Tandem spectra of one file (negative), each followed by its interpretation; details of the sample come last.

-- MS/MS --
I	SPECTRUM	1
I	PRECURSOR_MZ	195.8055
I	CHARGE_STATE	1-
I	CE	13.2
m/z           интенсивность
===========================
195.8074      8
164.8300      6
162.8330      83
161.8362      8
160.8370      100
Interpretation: Reads as inorganic or metal-containing ion. (p = 0.80). tR 15.3 min.

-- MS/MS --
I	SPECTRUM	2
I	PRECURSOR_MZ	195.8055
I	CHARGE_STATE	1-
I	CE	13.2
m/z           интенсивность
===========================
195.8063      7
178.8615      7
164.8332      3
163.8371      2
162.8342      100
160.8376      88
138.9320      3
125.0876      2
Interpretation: Reads as inorganic or metal-containing ion. (p = 0.80). tR 16.7 min.

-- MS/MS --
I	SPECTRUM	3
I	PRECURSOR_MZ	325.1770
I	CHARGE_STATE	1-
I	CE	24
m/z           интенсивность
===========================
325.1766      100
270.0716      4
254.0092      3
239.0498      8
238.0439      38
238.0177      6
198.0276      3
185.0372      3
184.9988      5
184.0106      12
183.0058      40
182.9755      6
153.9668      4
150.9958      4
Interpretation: Tentative composition C21H25O3-. This scan alone may not settle the call. tR 17.3 min.

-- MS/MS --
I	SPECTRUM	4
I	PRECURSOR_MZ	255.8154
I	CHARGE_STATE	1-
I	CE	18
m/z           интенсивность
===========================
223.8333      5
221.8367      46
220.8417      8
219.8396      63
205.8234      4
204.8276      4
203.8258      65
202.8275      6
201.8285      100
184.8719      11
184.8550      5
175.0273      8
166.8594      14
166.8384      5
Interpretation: Reads as inorganic or metal-containing ion. (p = 0.80). tR 15.2 min.

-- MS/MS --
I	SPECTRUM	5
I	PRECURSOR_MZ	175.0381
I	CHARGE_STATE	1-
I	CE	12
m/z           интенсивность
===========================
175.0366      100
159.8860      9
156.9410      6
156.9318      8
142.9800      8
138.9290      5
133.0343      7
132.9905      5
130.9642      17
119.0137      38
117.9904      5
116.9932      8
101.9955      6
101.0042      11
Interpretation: Losses from the precursor: C3H6 to 132.9905. No formula scored well. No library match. tR 14.4 min.

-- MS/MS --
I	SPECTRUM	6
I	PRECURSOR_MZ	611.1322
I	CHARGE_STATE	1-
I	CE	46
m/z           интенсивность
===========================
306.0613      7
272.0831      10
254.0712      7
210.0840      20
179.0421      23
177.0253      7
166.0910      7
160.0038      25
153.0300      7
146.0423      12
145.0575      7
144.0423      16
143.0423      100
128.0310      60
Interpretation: No formula scored well. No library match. tR 16.3 min.

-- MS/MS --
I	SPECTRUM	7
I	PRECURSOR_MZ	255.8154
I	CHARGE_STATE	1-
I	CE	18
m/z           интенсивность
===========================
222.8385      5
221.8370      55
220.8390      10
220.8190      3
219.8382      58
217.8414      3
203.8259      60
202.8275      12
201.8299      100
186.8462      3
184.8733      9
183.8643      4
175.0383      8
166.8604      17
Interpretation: Reads as inorganic or metal-containing ion. (p = 0.80). tR 16.7 min.

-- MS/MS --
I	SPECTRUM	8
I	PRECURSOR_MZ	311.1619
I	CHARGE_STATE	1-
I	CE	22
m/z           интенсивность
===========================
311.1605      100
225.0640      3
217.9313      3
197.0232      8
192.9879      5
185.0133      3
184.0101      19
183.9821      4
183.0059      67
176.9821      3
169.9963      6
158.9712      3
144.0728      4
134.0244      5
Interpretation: Tentative composition C20H23O3-. This scan alone may not settle the call. tR 20.2 min.

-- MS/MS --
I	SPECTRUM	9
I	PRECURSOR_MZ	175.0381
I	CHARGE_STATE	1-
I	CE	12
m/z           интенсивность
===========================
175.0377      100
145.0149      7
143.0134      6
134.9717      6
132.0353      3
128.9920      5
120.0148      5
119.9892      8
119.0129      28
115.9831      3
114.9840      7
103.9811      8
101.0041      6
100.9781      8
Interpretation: Tentative composition C10H7O3-. This scan alone may not settle the call. tR 20.0 min.

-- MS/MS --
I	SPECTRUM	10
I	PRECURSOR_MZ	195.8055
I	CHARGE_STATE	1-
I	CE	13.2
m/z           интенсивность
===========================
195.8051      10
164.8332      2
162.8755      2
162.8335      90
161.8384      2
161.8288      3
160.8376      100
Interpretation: Reads as inorganic or metal-containing ion. (p = 0.80). tR 15.0 min.

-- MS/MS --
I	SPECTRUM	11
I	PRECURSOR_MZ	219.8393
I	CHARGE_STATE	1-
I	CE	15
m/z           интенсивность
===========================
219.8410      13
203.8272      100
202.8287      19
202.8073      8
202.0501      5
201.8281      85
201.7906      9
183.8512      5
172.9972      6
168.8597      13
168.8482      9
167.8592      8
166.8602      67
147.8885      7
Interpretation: Reads as inorganic or metal-containing ion. (p = 0.80). tR 16.3 min.

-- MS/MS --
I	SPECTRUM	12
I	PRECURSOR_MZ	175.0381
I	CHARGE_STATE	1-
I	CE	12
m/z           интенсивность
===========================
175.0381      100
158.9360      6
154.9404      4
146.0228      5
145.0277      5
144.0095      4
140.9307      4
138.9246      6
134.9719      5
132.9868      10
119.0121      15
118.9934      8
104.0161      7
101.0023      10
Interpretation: Tentative composition C10H7O3-. This scan alone may not settle the call. tR 16.5 min.

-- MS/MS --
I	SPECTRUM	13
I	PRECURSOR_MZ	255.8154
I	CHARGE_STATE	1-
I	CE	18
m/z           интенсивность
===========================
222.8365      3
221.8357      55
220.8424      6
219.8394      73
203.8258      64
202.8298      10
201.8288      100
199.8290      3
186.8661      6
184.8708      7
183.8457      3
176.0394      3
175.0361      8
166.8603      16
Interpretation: Reads as inorganic or metal-containing ion. (p = 0.80). tR 14.5 min.

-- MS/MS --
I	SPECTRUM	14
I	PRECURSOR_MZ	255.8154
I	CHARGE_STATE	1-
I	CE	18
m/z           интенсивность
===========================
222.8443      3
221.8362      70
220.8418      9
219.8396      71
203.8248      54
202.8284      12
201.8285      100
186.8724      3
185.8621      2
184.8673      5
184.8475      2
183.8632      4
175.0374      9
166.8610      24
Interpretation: Reads as inorganic or metal-containing ion. (p = 0.80). tR 16.0 min.

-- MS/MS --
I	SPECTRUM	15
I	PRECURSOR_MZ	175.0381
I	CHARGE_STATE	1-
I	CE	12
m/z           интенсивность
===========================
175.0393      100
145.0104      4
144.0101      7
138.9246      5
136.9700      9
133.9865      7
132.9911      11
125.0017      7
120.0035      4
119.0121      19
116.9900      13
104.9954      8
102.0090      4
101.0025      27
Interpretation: Likely calcium adduct ion: CaC4H11N2O3-. This scan alone may not settle the call. (p = 0.78). tR 19.0 min.

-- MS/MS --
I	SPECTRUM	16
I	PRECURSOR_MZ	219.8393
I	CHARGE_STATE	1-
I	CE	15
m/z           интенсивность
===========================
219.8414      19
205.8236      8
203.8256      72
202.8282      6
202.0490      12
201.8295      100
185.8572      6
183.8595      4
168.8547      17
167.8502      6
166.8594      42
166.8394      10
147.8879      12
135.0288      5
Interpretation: Reads as inorganic or metal-containing ion. (p = 0.80). tR 14.8 min.

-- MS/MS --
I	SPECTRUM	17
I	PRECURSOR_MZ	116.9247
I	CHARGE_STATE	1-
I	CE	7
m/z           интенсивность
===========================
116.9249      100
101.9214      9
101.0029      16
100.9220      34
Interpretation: Reads as inorganic or metal-containing ion. (p = 0.80). tR 18.7 min.

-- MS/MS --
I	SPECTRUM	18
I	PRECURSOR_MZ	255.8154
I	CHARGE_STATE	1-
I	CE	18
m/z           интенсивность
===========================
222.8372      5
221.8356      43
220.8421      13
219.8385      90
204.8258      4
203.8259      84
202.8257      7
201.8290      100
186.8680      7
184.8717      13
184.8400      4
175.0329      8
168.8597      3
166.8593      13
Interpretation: Reads as inorganic or metal-containing ion. (p = 0.80). tR 14.1 min.

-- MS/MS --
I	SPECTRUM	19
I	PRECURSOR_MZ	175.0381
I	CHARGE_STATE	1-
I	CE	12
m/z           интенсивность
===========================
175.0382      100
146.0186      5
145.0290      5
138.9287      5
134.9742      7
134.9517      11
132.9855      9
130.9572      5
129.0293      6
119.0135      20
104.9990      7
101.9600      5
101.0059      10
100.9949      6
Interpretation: Tentative composition C10H7O3-. tR 15.9 min.

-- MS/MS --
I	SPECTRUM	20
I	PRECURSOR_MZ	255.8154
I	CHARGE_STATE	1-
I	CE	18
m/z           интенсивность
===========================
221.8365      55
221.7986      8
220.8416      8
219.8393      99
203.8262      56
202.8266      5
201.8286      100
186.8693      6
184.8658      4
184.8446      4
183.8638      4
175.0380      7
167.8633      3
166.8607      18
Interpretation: Reads as inorganic or metal-containing ion. (p = 0.80). tR 15.6 min.

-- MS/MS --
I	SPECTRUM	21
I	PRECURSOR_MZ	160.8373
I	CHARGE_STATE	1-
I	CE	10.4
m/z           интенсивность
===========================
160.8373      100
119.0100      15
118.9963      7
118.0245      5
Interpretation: Reads as inorganic or metal-containing ion. This scan alone may not settle the call. (p = 0.76). tR 15.0 min.

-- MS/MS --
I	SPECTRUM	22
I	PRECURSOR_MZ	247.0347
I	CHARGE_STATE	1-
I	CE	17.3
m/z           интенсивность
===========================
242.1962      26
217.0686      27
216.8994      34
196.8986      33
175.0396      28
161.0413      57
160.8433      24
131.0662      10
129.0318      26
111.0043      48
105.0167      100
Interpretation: Composition C11H7N2O5-; not identified further. This scan alone may not settle the call. Much of the strong signal is not assigned to this ion. tR 15.9 min.

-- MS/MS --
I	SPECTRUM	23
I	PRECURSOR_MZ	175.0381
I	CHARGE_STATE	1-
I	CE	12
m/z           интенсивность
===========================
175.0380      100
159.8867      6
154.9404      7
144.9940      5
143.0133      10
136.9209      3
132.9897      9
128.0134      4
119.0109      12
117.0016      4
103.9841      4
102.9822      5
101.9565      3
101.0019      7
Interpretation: Tentative composition C10H7O3-. This scan alone may not settle the call. tR 17.6 min.

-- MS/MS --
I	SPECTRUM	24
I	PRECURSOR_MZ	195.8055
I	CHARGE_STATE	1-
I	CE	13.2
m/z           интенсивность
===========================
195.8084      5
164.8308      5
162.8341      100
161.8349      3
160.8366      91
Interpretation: Reads as inorganic or metal-containing ion. (p = 0.80). tR 16.1 min.

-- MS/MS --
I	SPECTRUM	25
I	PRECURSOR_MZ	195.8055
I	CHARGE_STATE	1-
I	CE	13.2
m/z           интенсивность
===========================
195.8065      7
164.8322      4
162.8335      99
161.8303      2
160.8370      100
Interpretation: Reads as inorganic or metal-containing ion. (p = 0.80). tR 15.7 min.

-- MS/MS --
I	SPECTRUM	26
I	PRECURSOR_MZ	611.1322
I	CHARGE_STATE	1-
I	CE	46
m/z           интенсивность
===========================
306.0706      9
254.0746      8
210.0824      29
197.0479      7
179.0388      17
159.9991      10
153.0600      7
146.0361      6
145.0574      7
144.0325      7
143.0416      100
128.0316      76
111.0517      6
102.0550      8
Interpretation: Low-mass fragments fit 102.0550 C4H8NO2-. No formula scored well. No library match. tR 14.1 min.

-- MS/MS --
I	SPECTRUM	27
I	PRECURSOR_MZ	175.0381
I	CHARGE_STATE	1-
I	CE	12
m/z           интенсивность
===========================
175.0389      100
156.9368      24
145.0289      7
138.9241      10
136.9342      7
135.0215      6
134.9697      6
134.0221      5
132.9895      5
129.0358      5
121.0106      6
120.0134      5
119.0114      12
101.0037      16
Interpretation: Tentative composition C10H7O3-. This scan alone may not settle the call. tR 15.0 min.

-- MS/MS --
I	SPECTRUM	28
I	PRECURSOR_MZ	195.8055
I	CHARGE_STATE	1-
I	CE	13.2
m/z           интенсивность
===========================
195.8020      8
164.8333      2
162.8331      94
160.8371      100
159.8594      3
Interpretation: Reads as inorganic or metal-containing ion. (p = 0.80). tR 14.6 min.

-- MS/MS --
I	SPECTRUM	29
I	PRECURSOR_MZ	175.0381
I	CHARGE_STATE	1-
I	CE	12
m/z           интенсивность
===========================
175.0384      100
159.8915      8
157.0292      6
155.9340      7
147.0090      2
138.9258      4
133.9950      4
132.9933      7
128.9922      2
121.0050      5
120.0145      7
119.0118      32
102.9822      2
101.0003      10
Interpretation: Likely calcium adduct ion: CaC4H11N2O3-. This scan alone may not settle the call. (p = 0.79). tR 17.2 min.

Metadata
Organism: Homo sapiens
MS platform: Agilent 6550 QTOF
Preparation in this study: Chloroform-methanol (2:1) extraction split into aqueous and organic fractions, reconstituted in methanol-water with reserpine internal standard; HILIC and RPLC on Agilent 6550 Q-TOF, positive and negative ionization.
Sample: material: follicular fluid; method: HILIC negative mode; sample source: Follicular fluid; fertility status: Control
Data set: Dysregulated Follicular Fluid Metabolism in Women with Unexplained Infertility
